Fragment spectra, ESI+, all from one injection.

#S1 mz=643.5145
[81.0687,89] <C6H9+>; [95.0848,108] <C7H11+>; [97.1001,96] <C7H13+>; [109.1009,81] <C8H13+>; [119.0848,83] <C9H11+>; [126.0309,53] <C2H9NO3P+>; [262.2523,733] <C18H32N+>; [280.2636,266] <C18H34NO+>; [500.4826,297] <C34H62NO+ loss of C2H10NO4P>; [518.4917,999] <C34H64NO2+ loss of C2H8NO3P>; [625.5051,183] <C36H70N2O4P+ loss of H2O>; [643.5157,236] <precursor>
Call: Tentatively CCCCCCCCCC=CCCC=CC(O)C(COP(=O)(O)CCN)NC(=O)CCCCCCCCCCCCCCC or a related isomer (C36H71N2O5P, [M+H]+). Retention time: 1159 s.
Candidates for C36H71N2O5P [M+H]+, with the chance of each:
CCCCCCCCCC=CCCC=CC(O)C(COP(=O)(O)CCN)NC(=O)CCCCCCCCCCCCCCC, p=0.58
something else, p=0.42

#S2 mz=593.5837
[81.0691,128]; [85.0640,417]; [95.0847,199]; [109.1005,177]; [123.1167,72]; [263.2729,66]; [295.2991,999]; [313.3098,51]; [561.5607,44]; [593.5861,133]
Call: Ranked ion formulas (unconfirmed): C39H77O3+ 0.61. Top candidate: [M+H]+ of C39H76O3. Under C39H77O3+: main product ions: 561.5607 C38H73O2+, 313.3098 C20H41O2+, 295.2991 C20H39O+, 263.2729 C19H35+, 123.1167 C9H15+, 109.1005 C8H13+, 95.0847 C7H11+, 85.0640 C5H9O+, 81.0691 C6H9+. Retention time: 1164 s.

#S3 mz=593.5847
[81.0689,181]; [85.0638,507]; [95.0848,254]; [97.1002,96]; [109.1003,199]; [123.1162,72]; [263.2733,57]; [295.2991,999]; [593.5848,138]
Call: Ranked ion formulas (unconfirmed): C39H77O3+ 0.86. Top candidate: [M+H]+ of C39H76O3. Under C39H77O3+: peaks explained: 295.2991 C20H39O+, 263.2733 C19H35+, 123.1162 C9H15+, 109.1003 C8H13+, 97.1002 C7H13+, 95.0848 C7H11+, 85.0638 C5H9O+, 81.0689 C6H9+. Retention time: 1166 s.

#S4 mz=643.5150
[67.0532,50] <C5H7+>; [81.0691,147] <C6H9+>; [83.0845,117] <C6H11+>; [95.0848,202] <C7H11+>; [97.1003,128] <C7H13+>; [109.1006,92] <C8H13+>; [119.0845,101] <C9H11+>; [126.0302,79] <C2H9NO3P+>; [147.1162,41] <C11H15+>; [262.2527,932] <C18H32N+>; [280.2632,373] <C18H34NO+>; [500.4823,370] <C34H62NO+ loss of C2H10NO4P>; [518.4922,999] <C34H64NO2+ loss of C2H8NO3P>; [625.5052,194] <C36H70N2O4P+ loss of H2O>; [643.5159,249] <precursor>
Call: Tentatively CCCCCCCCCC=CCCC=CC(O)C(COP(=O)(O)CCN)NC(=O)CCCCCCCCCCCCCCC or a related isomer (C36H71N2O5P, [M+H]+). Retention time: 1171 s.
Candidates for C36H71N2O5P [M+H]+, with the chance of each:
CCCCCCCCCC=CCCC=CC(O)C(COP(=O)(O)CCN)NC(=O)CCCCCCCCCCCCCCC, p=0.58
something else, p=0.42

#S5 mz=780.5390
[95.0841,51]; [184.0728,999] <C5H15NO4P+>; [502.4981,95] <C34H64NO+>; [520.5076,320] <C34H66NO2+>
Call: Probably PI-Cer 34:1;O2, C40H78NO11P, as [M+H]+. Retention time: 1172 s.

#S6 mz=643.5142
[81.0688,89] <C6H9+>; [95.0847,124] <C7H11+>; [97.1009,69] <C7H13+>; [109.1002,63] <C8H13+>; [119.0840,86]; [133.1005,49] <C10H13+>; [262.2529,704] <C18H32N+>; [280.2631,256] <C18H34NO+>; [500.4830,282] <C34H62NO+ loss of C2H10NO4P>; [518.4925,999] <C34H64NO2+ loss of C2H8NO3P>; [625.5065,197] <C36H70N2O4P+ loss of H2O>; [643.5176,235] <precursor>
Call: Tentatively CCCCCCCCCC=CCCC=CC(O)C(COP(=O)(O)CCN)NC(=O)CCCCCCCCCCCCCCC or a related isomer (C36H71N2O5P, [M+H]+). Retention time: 1173 s.
Candidates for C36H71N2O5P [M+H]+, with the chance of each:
CCCCCCCCCC=CCCC=CC(O)C(COP(=O)(O)CCN)NC(=O)CCCCCCCCCCCCCCC, p=0.58
something else, p=0.42

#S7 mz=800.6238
[81.0686,83] <C6H9+>; [94.0643,83] <C6H8N+>; [98.0593,63] <C5H8NO+>; [109.1001,44] <C8H13+>; [131.0846,82] <C10H11+>; [135.1154,69] <C10H15+>; [184.0725,196] <C9H12O4+•>; [245.2256,69] <C18H29+>; [274.2528,252] <C19H32N+>; [292.2634,277] <C19H34NO+>; [328.3212,183] <C20H42NO2+>; [602.5479,180] <C39H72NO3+ loss of C6H14O7>; [620.5601,999] <C39H74NO4+ loss of C6H12O6>; [782.6146,102] <C45H84NO9+ loss of H2O>
Call: C45H86NO10+; most likely C45H85NO10 as [M+H]+. No structure assigned. Retention time: 1190 s.

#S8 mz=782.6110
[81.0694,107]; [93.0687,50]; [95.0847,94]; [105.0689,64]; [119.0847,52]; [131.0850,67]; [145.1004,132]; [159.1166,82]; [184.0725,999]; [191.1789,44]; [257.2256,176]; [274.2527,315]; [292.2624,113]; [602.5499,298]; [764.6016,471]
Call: Losses from the precursor: H2O to 764.6016, C6H12O6 to 602.5499. By mass alone: 159.1166 C12H15+, 145.1004 C11H13+, 131.0850 C10H11+, 119.0847 C9H11+, 105.0689 C8H9+, 95.0847 C7H11+, 81.0694 C6H9+. Retention time: 1200 s.

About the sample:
Organism or sample type: Montastraea cavernosa
MS platform: impact II
Preparation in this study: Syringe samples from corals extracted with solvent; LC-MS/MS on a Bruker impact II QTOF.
Material: coral syringe sample
Treatment: probiotic paste
Dataset: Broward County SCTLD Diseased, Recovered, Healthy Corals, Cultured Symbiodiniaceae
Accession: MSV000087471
